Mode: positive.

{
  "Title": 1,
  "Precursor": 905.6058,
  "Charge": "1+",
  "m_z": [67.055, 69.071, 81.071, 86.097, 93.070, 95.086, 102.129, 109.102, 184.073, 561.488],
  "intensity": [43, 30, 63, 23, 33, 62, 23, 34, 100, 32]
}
By mass alone: 109.102 C8H13+, 102.129 C6H16N+, 95.086 C7H11+, 93.070 C7H9+, 86.097 C5H12N+, 81.071 C6H9+, 69.071 C5H9+, 67.055 C5H7+. It comes off at 945 s.

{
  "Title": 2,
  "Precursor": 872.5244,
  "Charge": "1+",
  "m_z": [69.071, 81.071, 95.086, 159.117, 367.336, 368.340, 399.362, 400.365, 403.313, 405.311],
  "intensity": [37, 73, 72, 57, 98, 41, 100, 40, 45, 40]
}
By mass alone: 95.086 C7H11+, 81.071 C6H9+, 69.071 C5H9+. It comes off at 945 s.

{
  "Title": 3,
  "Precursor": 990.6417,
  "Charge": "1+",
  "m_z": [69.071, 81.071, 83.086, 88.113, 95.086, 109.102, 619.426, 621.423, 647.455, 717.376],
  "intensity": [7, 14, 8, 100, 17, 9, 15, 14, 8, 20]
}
By mass alone: 109.102 C8H13+, 95.086 C7H11+, 88.113 C5H14N+, 83.086 C6H11+, 81.071 C6H9+, 69.071 C5H9+. It comes off at 944 s.

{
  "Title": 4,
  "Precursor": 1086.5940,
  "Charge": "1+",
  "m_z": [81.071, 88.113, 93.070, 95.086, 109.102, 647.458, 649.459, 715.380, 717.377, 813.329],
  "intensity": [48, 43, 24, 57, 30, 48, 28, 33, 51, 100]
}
By mass alone: 109.102 C8H13+, 95.086 C7H11+, 93.070 C7H9+, 88.113 C5H14N+, 81.071 C6H9+. It comes off at 943 s.

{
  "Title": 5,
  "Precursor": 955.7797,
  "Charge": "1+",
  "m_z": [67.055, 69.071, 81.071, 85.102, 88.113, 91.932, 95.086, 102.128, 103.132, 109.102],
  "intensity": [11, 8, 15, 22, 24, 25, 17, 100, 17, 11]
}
Ion formula probably C61H104NaO6+. Another ion of the same compound would help confirm this. Much of the strong signal is not assigned to this ion. It comes off at 943 s.

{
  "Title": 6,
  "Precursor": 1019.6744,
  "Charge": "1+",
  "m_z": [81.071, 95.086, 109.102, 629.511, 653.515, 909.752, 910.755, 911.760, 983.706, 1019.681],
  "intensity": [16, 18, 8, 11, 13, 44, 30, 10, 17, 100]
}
Mass differences fit HCl to 983.706. By mass alone: 109.102 C8H13+, 95.086 C7H11+, 81.071 C6H9+. It comes off at 946 s.

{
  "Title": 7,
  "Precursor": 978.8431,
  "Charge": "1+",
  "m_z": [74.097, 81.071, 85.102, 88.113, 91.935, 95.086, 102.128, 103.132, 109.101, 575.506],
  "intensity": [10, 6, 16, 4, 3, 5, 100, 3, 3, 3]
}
Ion formula probably C63H112NO6+. It comes off at 946 s.
Peaks:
81.071 C6H9+
85.102 C6H13+
95.086 C7H11+

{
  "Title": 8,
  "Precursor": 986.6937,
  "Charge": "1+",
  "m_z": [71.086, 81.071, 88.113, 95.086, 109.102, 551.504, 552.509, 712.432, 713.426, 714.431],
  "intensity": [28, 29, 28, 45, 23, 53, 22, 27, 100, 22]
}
By mass alone: 109.102 C8H13+, 95.086 C7H11+, 88.113 C5H14N+, 81.071 C6H9+, 71.086 C5H11+. It comes off at 946 s.

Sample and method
Organism or sample type: Homo sapiens
Mass spectrometer: Q-Exactive
Preparation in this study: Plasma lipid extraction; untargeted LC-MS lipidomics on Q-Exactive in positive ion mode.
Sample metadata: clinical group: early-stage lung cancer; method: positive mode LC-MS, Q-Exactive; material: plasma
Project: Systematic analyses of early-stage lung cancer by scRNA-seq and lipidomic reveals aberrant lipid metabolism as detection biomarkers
